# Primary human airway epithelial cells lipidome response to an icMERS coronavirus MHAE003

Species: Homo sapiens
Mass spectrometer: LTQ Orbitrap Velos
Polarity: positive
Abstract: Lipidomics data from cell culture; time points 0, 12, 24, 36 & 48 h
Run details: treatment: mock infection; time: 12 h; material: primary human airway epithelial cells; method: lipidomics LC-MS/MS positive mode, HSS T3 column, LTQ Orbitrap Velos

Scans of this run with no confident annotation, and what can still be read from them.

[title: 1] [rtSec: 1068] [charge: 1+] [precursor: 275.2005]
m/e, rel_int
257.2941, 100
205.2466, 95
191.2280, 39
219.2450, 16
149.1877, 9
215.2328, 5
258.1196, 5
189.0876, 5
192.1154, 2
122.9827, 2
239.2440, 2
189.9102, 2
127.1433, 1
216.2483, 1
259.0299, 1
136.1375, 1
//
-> Ion formula probably C18H27O2+. A better scan would help confirm this. Some main peaks are unassigned, so the spectrum may be mixed.

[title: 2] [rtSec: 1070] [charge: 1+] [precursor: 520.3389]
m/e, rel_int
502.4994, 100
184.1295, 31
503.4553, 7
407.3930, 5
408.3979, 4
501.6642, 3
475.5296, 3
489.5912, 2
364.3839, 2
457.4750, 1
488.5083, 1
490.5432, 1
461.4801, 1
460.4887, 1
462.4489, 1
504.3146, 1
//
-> The ion is C26H51NO7P+. A better scan would help confirm this. Some main peaks are unassigned, so the spectrum may be mixed.

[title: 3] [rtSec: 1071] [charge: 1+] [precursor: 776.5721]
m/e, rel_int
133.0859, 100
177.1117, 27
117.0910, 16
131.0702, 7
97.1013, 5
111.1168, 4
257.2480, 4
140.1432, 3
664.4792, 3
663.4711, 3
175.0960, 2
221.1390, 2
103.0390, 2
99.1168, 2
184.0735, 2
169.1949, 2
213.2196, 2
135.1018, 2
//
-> Tentatively CCCCCCCCCCCCOCCOCCOCCOCCOCCOCCOCCOCCOCCOCCOCCOCCOCCO or a related isomer (C38H78O14, [M+NH4]+). Class: Organooxygen compounds.
Assigned peaks: 177.1117 = C8H17O4+; 133.0859 = C6H13O3+; 131.0702 = C6H11O3+; 117.0910 = C6H13O2+; 97.1013 = C7H13+
Structure candidates for C38H78O14 [M+NH4]+, most likely first: CCCCCCCCCCCCOCCOCCOCCOCCOCCOCCOCCOCCOCCOCCOCCOCCOCCO (0.57); other (0.43)

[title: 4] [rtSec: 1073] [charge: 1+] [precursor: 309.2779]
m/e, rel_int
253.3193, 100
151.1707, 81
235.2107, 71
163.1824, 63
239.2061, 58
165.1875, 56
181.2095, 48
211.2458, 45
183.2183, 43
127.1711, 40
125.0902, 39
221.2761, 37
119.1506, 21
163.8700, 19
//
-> Ion formula probably C20H37O2+. A better scan would help confirm this. Some main peaks are unassigned, so the spectrum may be mixed.

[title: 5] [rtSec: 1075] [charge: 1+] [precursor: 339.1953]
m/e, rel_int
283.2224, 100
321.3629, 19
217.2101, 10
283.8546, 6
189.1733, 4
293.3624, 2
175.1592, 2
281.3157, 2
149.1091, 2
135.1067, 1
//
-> The ion is C22H27O3+. A better scan would help confirm this. Some main peaks are unassigned, so the spectrum may be mixed.

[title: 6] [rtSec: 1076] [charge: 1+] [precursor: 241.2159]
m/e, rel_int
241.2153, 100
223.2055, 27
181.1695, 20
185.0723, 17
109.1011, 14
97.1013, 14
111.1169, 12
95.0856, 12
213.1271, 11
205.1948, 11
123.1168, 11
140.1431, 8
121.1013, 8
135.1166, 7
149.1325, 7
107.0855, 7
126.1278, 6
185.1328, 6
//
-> Ion C15H29O2+, likely [M+H]+ of C15H28O2; structure open.
Assigned peaks: 241.2153 = C15H29O2+ (precursor); 223.2055 = C15H27O+ loss of H2O; 205.1948 = C15H25+ loss of 2 H2O; 123.1168 = C9H15+ loss of C6H14O2; 121.1013 = C9H13+ loss of C6H16O2; 111.1169 = C8H15+ loss of C7H14O2; 109.1011 = C8H13+ loss of C7H16O2; 107.0855 = C8H11+ loss of C7H18O2; 97.1013 = C7H13+ loss of C8H16O2; 95.0856 = C7H11+ loss of C8H18O2

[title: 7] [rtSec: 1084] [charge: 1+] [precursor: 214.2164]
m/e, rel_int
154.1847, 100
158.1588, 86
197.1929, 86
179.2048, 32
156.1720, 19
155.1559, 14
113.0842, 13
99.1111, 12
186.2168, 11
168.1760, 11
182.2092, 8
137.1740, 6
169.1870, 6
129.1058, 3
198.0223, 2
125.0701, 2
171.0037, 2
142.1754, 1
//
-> Ion formula probably C13H28NO+. A better scan would help confirm this. Some main peaks are unassigned, so the spectrum may be mixed.

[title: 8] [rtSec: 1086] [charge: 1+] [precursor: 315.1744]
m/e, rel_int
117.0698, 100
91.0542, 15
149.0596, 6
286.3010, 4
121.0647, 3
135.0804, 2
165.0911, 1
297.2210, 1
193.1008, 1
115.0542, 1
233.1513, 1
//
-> Ion formula probably C23H23O+.
Assigned peaks: 117.0698 = C9H9+ loss of C14H14O; 91.0542 = C7H7+

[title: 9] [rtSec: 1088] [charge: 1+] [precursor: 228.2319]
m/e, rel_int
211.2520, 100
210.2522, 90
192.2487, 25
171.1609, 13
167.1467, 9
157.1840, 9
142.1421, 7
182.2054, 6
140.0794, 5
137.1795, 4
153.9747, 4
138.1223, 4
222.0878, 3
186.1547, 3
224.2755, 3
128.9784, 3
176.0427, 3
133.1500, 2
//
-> Ion formula probably C14H30NO+. Some main peaks are unassigned, so the spectrum may be mixed.

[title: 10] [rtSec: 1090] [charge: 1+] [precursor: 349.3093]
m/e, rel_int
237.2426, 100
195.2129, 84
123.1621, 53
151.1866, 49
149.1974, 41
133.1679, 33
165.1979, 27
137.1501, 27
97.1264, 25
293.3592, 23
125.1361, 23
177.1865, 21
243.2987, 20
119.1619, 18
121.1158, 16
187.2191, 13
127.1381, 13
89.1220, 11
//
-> The ion is C23H41O2+. A better scan would help confirm this. Some main peaks are unassigned, so the spectrum may be mixed.

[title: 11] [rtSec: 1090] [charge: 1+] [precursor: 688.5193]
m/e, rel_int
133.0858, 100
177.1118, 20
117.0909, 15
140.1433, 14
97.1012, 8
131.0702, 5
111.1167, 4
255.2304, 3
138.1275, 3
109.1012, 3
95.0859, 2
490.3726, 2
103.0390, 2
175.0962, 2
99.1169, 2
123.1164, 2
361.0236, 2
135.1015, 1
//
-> Tentatively CCCCCCCCCCCCOCCOCCOCCOCCOCCOCCOCCOCCOCCOCCOCCO or a related isomer (C34H70O12, [M+NH4]+). Class: Organooxygen compounds.
Assigned peaks: 177.1118 = C8H17O4+; 133.0858 = C6H13O3+; 131.0702 = C6H11O3+; 117.0909 = C6H13O2+; 97.1012 = C7H13+
Structure candidates for C34H70O12 [M+NH4]+, most likely first: CCCCCCCCCCCCOCCOCCOCCOCCOCCOCCOCCOCCOCCOCCOCCO (0.67); other (0.33)

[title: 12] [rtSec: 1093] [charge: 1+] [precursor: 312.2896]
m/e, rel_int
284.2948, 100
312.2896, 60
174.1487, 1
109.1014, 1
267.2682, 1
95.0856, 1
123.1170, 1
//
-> Ion C19H38NO2+, likely [M+H]+ of C19H37NO2; structure open.
Assigned peaks: 312.2896 = C19H38NO2+ (precursor); 284.2948 = C18H38NO+ loss of CO
Structure candidates for C19H37NO2 [M+H]+, most likely first: N-formyloctadecanamide, CCCCCCCCCCCCCCCCCC(=O)NC=O (0.19); other (0.81)

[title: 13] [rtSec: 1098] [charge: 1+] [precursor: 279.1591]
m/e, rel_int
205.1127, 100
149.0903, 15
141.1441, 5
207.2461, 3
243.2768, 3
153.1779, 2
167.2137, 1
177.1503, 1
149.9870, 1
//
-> The ion is C16H23O4+. A better scan would help confirm this. Some main peaks are unassigned, so the spectrum may be mixed.

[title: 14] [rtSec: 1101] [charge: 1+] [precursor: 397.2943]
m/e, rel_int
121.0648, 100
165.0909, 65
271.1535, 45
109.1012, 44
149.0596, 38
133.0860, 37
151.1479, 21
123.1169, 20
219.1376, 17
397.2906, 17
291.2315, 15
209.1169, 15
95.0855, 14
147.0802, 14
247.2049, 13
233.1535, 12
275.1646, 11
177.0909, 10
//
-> Tentatively nonoxynol 4, CCCCCCCCCc1ccc(OCCOCCOCCOCCO)cc1 or a related isomer (C23H40O5, [M+H]+).
Assigned peaks: 397.2906 = C23H41O5+ (precursor); 291.2315 = C19H31O2+ loss of C4H10O3; 271.1535 = C14H23O5+ loss of C9H18; 247.2049 = C17H27O+ loss of C6H14O4; 209.1169 = C12H17O3+ loss of C11H24O2; 177.0909 = C11H13O2+; 165.0909 = C10H13O2+; 151.1479 = C11H19+; 149.0596 = C9H9O2+; 147.0802 = C10H11O+; 123.1169 = C9H15+; 121.0648 = C8H9O+; 109.1012 = C8H13+; 95.0855 = C7H11+
Structure candidates for C23H40O5 [M+H]+, most likely first: nonoxynol 4, CCCCCCCCCc1ccc(OCCOCCOCCOCCO)cc1 (0.08); CCCCCCC(C)(C)c1ccc(OCCOCCOCCOCCO)cc1 (0.06); other (0.86)

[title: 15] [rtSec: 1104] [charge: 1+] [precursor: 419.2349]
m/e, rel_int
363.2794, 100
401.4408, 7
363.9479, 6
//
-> The ion is C24H36O4P+. A better scan would help confirm this. Some main peaks are unassigned, so the spectrum may be mixed.

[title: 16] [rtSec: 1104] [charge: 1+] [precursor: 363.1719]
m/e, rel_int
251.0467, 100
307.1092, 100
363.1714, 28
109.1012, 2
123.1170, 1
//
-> Ion C20H28O4P+, likely [M+H]+ of C20H27O4P; structure open.
Assigned peaks: 363.1714 = C20H28O4P+ (precursor); 307.1092 = C16H20O4P+ loss of C4H8; 251.0467 = C12H12O4P+ loss of C8H16
Structure candidates for C20H27O4P [M+H]+, most likely first: bis(4-tert-butylphenyl) hydrogen phosphate, CC(C)(C)c1ccc(OP(=O)(O)Oc2ccc(C(C)(C)C)cc2)cc1 (0.28); bis(2-tert-butylphenyl) hydrogen phosphate, CC(C)(C)c1ccccc1OP(=O)(O)Oc1ccccc1C(C)(C)C (0.08); other (0.64)

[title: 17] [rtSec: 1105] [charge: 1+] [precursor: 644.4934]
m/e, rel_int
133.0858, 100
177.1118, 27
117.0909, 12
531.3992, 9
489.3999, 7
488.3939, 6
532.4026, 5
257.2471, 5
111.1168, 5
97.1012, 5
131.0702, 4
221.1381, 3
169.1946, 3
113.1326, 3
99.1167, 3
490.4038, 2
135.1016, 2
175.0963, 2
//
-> Tentatively CCCCCCCCCCCCOCCOCCOCCOCCOCCOCCOCCOCCOCCOCCO or a related isomer (C32H66O11, [M+NH4]+). Class: Organooxygen compounds.
Assigned peaks: 257.2471 = C16H33O2+; 177.1118 = C8H17O4+; 133.0858 = C6H13O3+; 131.0702 = C6H11O3+; 117.0909 = C6H13O2+; 111.1168 = C8H15+; 97.1012 = C7H13+
Structure candidates for C32H66O11 [M+NH4]+, most likely first: CCCCCCCCCCCCOCCOCCOCCOCCOCCOCCOCCOCCOCCOCCO (0.69); other (0.31)

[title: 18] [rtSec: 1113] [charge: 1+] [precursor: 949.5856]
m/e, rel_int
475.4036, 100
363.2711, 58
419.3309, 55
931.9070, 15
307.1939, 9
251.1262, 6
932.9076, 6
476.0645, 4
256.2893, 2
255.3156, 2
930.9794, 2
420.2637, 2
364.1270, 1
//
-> Ion formula probably C56H87O8P2+. A better scan would help confirm this.
Assigned peaks: 251.1262 = C14H19O4+
Structure candidates for C28H43O4P [2M+H]+, most likely first: bis(2,4-ditert-butylphenyl) hydrogen phosphate, CC(C)(C)c1ccc(OP(=O)(O)Oc2ccc(C(C)(C)C)cc2C(C)(C)C)c(C(C)(C)C)c1 (0.29); bis(2,6-ditert-butylphenyl) hydrogen phosphate, CC(C)(C)c1cccc(C(C)(C)C)c1OP(=O)(O)Oc1c(C(C)(C)C)cccc1C(C)(C)C (0.03); other (0.68)

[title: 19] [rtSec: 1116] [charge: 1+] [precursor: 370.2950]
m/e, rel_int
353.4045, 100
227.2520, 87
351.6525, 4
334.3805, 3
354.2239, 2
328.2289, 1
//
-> The ion is C21H40NO4+. A better scan would help confirm this. Some main peaks are unassigned, so the spectrum may be mixed.

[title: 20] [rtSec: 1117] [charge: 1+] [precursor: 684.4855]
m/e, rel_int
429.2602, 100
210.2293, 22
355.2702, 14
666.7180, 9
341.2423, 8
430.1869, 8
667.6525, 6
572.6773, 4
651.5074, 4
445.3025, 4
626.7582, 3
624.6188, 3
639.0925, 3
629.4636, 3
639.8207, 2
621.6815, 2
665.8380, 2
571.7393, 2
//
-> Likely siloxane background ion. A better scan would help confirm this.

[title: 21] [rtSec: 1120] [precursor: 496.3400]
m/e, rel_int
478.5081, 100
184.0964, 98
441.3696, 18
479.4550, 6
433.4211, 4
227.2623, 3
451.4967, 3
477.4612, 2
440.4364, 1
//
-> Ion formula probably C24H51NO7P+.

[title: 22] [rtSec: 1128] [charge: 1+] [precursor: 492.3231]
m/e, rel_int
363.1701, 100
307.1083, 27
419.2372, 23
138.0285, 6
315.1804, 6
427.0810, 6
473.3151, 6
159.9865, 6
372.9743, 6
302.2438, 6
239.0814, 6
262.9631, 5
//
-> Ion C28H47NO4P+, likely [M+NH4]+ of C28H43O4P; structure open.
Assigned peaks: 419.2372 = C24H36O4P+ loss of C4H11N; 363.1701 = C20H28O4P+ loss of C8H19N; 307.1083 = C16H20O4P+ loss of C12H27N; 239.0814 = C12H16O3P+
Structure candidates for C28H43O4P [M+NH4]+, most likely first: bis(2,4-ditert-butylphenyl) hydrogen phosphate, CC(C)(C)c1ccc(OP(=O)(O)Oc2ccc(C(C)(C)C)cc2C(C)(C)C)c(C(C)(C)C)c1 (0.37); bis(2,6-ditert-butylphenyl) hydrogen phosphate, CC(C)(C)c1cccc(C(C)(C)C)c1OP(=O)(O)Oc1c(C(C)(C)C)cccc1C(C)(C)C (0.04); other (0.59)

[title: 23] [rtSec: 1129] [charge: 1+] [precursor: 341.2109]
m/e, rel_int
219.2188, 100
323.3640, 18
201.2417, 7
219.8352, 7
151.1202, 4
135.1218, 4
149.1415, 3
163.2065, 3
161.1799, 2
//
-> The ion is C22H29O3+. A better scan would help confirm this. Some main peaks are unassigned, so the spectrum may be mixed.

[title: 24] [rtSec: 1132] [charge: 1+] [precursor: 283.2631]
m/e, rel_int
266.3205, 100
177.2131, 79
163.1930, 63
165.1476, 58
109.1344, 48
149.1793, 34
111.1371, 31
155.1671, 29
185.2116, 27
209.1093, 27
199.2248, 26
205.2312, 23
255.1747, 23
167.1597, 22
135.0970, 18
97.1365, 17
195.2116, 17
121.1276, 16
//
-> The ion is C18H35O2+. A better scan would help confirm this. Some main peaks are unassigned, so the spectrum may be mixed.

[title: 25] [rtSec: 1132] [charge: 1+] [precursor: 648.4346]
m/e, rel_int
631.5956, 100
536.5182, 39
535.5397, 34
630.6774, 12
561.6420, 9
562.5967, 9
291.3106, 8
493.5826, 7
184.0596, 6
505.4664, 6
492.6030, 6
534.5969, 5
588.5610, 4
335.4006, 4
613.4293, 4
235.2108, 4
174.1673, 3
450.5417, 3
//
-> The ion is C33H62NO11+. A better scan would help confirm this. Some main peaks are unassigned, so the spectrum may be mixed.
